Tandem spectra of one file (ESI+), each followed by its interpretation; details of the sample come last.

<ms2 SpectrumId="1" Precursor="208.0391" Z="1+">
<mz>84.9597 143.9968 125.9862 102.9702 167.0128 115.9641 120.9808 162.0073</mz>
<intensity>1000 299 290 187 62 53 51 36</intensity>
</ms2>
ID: Reads as calcium adduct ion (CaC7H10N3O2+). Confidence 0.80. RT = 346 s

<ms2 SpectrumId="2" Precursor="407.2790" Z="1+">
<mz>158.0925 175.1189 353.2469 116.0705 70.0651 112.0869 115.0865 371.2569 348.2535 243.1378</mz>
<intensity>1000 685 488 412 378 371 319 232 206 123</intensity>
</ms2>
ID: Losses from the precursor: 2 H2O to 371.2569, 3 H2O to 353.2469. Small ions: 158.0925 C6H12N3O2+, 116.0705 C5H10NO2+, 115.0865 C5H11N2O+, 112.0869 C5H10N3+, 70.0651 C4H8N+. Often a marker: 70.0651 (proline immonium); isomers are possible. RT = 320 s

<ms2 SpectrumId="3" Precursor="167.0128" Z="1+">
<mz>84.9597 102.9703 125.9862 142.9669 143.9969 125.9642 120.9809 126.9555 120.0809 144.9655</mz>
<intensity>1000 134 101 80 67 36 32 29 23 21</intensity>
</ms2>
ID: Reads as inorganic or metal-containing ion. Confidence 0.80. RT = 329 s

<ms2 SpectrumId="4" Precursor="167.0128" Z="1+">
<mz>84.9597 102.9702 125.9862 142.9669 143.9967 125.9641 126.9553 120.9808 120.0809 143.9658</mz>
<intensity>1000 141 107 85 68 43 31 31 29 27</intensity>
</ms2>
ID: Reads as inorganic or metal-containing ion. Confidence 0.80. RT = 335 s

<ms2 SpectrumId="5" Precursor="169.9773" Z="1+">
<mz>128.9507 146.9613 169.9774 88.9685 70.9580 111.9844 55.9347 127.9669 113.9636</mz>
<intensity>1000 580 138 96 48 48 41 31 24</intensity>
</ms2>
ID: Reads as inorganic or metal-containing ion. Confidence 0.80. RT = 324 s

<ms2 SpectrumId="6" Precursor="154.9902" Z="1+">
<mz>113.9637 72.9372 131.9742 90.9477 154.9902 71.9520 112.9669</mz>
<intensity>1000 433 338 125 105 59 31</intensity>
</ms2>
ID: Reads as inorganic or metal-containing ion. Confidence 0.80. RT = 322 s

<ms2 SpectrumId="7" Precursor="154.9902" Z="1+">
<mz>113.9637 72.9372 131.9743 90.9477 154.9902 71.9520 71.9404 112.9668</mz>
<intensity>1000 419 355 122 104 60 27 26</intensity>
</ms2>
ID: Reads as inorganic or metal-containing ion. Confidence 0.80. RT = 329 s

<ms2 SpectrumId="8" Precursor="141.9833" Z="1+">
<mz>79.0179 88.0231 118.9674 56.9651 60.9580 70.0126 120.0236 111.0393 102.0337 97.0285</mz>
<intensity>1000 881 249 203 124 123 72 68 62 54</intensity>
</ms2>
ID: Small ions: 79.0179 C5H3O+. RT = 345 s

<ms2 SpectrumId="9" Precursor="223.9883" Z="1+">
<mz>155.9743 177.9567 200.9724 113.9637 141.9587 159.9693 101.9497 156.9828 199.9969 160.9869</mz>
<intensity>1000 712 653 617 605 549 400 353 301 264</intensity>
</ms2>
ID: Reads as inorganic or metal-containing ion. Confidence 0.80. RT = 329 s

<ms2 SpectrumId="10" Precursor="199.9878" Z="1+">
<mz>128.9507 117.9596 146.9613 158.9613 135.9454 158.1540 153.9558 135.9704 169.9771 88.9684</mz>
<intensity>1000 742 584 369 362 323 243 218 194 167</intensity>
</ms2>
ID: Reads as inorganic or metal-containing ion. Confidence 0.80. RT = 322 s

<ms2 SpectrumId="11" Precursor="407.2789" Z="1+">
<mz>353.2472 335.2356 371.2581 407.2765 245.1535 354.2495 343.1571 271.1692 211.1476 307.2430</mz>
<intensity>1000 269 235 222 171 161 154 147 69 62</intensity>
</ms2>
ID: Tentatively 3-alpha-7-beta-12-keto, CC(CCC(=O)O)C1CCC2C3C(O)CC4CC(O)CCC4(C)C3CC(=O)C12C (C24H38O5, [M+H]+). Class: Steroids and steroid derivatives. Confidence 0.59. RT = 326 s.
Peak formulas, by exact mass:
- 211.1476 = C16H19+ (C8H20O5 lost)
- 245.1535 = C16H21O2+ (C8H18O3 lost)
- 353.2472 = C24H33O2+ (3 H2O lost)
- 371.2581 = C24H35O3+ (2 H2O lost)
- 407.2765 = C24H39O5+ (precursor)
Chance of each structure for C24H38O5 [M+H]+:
- 3-alpha-7-beta-12-keto, CC(CCC(=O)O)C1CCC2C3C(O)CC4CC(O)CCC4(C)C3CC(=O)C12C 0.59
- 3alpha,12beta-Dihydroxy-11-oxo-5beta-cholan-24-oic Acid, CC(CCC(=O)O)C1CCC2C3CCC4CC(O)CCC4(C)C3C(=O)C(O)C12C 0.04
- 3alpha,9alpha-Dihydroxy-11-oxo-5beta-cholan-24-oic Acid, CC(CCC(=O)O)C1CCC2C3CCC4CC(O)CCC4(C)C3(O)C(=O)CC12C 0.03
- CC(CCC(=O)O)C1CCC2C3C(O)C(=O)C4CC(O)CCC4(C)C3CCC12C 0.03
- other 0.31

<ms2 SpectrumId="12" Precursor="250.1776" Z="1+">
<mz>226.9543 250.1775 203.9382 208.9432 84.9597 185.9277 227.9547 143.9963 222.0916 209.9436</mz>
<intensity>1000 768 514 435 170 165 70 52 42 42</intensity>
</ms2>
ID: Reads as inorganic or metal-containing ion. Confidence 0.80. RT = 326 s

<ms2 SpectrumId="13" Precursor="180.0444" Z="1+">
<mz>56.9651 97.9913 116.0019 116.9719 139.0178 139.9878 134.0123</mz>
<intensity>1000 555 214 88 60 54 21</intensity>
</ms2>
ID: Reads as calcium adduct ion (CaC6H10N3O+). Confidence 0.94. RT = 325 s

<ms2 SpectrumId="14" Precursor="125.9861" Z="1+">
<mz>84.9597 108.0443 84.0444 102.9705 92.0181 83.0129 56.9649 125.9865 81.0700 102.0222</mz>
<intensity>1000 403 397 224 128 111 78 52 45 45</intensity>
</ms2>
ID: Reads as calcium adduct ion (CaC3H4NO2+). Confidence 0.65. RT = 346 s

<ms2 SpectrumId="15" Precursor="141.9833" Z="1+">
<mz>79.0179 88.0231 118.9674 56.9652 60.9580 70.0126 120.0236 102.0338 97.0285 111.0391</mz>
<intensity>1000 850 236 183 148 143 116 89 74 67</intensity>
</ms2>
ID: Small ions: 79.0179 C5H3O+. RT = 330 s

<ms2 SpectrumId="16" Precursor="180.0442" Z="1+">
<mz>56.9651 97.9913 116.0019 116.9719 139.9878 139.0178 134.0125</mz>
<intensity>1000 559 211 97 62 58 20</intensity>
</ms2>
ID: Reads as calcium adduct ion (CaC6H10N3O+). Confidence 0.94. RT = 345 s

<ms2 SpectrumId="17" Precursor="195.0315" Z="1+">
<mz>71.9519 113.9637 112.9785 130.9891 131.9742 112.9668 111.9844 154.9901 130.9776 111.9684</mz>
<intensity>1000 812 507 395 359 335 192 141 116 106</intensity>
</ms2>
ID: Reads as inorganic or metal-containing ion. Confidence 0.80. RT = 349 s

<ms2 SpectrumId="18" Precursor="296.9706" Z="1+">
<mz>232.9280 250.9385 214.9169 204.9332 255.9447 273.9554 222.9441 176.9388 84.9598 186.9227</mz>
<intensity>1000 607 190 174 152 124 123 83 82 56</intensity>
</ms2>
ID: Reads as inorganic or metal-containing ion. Confidence 0.80. RT = 333 s

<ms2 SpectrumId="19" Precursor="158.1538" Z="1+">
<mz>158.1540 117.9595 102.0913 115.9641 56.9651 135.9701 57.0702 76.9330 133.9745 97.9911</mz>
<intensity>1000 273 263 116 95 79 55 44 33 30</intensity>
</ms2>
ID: Ion formula C9H20NO+; adduct and structure open. This scan alone may not settle the call. RT = 345 s

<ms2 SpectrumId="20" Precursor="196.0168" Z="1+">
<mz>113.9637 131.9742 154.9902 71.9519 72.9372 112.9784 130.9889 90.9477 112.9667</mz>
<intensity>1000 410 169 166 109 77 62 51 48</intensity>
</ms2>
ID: Reads as inorganic or metal-containing ion. Confidence 0.80. RT = 329 s

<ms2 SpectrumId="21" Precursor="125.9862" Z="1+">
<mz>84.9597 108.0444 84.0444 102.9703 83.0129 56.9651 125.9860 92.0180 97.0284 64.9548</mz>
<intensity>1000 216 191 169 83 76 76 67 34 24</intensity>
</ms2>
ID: Reads as calcium adduct ion (CaC3H4NO2+). Confidence 0.65. RT = 328 s

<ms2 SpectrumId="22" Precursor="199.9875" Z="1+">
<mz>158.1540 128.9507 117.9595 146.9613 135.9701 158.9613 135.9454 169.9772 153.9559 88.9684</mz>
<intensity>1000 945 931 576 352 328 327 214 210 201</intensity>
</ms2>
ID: Reads as inorganic or metal-containing ion. Confidence 0.80. RT = 346 s

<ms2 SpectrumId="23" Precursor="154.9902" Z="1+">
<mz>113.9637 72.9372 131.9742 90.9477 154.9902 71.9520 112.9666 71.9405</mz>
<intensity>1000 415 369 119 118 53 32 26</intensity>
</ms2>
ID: Reads as inorganic or metal-containing ion. Confidence 0.80. RT = 335 s

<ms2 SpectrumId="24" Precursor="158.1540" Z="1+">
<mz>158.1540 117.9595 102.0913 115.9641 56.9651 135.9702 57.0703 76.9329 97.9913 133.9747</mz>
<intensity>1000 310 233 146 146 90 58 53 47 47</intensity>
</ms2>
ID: Ion formula C9H20NO+; adduct and structure open. This scan alone may not settle the call. RT = 328 s

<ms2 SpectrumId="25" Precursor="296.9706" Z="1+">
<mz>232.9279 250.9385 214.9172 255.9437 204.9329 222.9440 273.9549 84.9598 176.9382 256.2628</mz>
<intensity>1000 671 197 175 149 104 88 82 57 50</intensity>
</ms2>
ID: Reads as inorganic or metal-containing ion. Confidence 0.80. RT = 319 s

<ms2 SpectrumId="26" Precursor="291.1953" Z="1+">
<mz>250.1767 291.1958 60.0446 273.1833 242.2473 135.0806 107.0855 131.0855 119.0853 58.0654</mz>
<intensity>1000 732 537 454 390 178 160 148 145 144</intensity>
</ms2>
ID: C18H27O3+; most likely C18H26O3 as [M+H]+. No structure assigned. RT = 320 s

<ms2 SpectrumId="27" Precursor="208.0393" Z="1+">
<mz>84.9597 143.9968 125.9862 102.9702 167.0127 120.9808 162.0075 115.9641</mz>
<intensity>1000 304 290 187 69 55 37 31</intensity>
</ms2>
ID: Reads as calcium adduct ion (CaC7H10N3O2+). Confidence 0.80. RT = 324 s

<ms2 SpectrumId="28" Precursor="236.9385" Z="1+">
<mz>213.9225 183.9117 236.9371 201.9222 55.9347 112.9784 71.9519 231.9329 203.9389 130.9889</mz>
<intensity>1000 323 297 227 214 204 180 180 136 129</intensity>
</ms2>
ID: Reads as inorganic or metal-containing ion. Confidence 0.80. RT = 322 s

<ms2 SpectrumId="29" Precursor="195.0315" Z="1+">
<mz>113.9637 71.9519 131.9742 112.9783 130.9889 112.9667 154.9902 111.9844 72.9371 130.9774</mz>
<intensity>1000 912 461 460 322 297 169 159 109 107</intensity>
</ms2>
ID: Reads as inorganic or metal-containing ion. Confidence 0.80. RT = 336 s

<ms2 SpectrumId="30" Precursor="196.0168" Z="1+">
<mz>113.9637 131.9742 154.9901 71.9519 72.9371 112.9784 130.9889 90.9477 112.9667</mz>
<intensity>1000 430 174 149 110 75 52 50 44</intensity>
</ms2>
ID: Reads as inorganic or metal-containing ion. Confidence 0.80. RT = 323 s

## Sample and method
Source given for the study: Mammalia
Instrument: Q Exactive
Preparation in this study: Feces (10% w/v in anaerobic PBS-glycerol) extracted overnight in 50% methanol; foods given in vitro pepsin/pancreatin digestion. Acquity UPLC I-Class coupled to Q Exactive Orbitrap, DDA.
Extract: 50% methanol
Method: LC-MS/MS, Q Exactive, DDA
Material: in vitro digested food
Dataset: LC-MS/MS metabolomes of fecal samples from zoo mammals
